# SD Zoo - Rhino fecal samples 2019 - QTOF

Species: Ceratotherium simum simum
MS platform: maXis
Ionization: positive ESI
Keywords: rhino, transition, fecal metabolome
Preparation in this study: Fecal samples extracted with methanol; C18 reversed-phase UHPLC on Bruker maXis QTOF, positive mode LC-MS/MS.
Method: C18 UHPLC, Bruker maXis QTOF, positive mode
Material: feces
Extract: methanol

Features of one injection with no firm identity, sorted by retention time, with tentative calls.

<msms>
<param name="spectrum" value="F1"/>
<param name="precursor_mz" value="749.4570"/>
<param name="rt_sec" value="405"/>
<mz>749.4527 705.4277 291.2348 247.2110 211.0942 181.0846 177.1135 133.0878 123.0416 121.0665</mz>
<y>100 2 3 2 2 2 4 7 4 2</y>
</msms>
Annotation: No confident formula. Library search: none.

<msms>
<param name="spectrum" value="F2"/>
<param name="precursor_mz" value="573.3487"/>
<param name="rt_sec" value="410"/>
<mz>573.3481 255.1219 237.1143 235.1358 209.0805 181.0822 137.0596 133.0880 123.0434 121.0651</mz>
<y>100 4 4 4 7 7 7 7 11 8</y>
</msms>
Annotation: No confident formula. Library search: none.

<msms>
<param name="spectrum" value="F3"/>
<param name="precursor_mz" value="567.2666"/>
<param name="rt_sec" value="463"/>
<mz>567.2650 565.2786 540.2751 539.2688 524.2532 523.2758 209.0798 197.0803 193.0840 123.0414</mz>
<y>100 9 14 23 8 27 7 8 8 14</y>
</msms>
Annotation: Mass differences fit CO to 539.2688, CO2 to 523.2758. No confident formula. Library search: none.

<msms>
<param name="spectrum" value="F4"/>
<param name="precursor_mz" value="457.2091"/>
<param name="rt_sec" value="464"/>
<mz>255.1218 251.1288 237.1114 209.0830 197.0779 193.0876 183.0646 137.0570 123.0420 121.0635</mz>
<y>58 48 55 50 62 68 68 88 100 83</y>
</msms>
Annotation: Tentative formulas, best first: C23H29N4O6+ (score 0.11, explains 96%). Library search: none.

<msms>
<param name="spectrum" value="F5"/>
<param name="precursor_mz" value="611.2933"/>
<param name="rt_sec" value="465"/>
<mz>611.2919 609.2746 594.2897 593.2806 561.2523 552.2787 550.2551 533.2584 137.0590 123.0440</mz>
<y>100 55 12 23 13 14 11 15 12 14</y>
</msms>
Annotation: Mass differences fit H2O to 593.2806. No confident formula. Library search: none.

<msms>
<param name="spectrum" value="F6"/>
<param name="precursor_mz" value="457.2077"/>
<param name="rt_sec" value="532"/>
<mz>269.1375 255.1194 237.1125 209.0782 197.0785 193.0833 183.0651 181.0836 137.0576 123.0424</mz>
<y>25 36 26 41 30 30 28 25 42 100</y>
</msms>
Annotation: C20H34NaO10+; most likely C20H34O10 as [M+Na]+. No structure assigned. A better scan would help confirm this. Confidence 0.71.

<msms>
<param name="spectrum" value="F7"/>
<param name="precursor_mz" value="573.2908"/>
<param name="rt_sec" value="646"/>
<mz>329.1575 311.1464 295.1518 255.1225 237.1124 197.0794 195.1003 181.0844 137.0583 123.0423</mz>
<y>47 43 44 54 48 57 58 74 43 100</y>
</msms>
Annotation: Tentative formulas, best first: C26H46NaO12+ (score 0.08, explains 100%). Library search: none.

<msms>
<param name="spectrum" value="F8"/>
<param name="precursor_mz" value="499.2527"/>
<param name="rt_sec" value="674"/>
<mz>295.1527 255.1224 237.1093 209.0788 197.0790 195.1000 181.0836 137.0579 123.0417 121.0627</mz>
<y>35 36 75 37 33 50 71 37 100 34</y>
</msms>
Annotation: Tentative composition C23H40NaO10+. A better scan would help confirm this. Confidence 0.70.

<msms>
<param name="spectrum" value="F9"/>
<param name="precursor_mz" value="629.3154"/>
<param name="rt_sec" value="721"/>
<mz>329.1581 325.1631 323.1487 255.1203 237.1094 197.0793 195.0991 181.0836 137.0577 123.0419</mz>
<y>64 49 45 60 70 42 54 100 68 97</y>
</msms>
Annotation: Tentative formulas, best first: C29H50NaO13+ (score 0.12, explains 100%). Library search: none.

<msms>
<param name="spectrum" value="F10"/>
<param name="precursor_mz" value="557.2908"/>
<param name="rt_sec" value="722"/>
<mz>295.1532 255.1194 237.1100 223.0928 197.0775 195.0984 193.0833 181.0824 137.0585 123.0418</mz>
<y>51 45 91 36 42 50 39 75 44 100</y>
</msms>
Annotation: Tentative formulas, best first: C26H46NaO11+ (score 0.09, explains 96%). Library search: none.
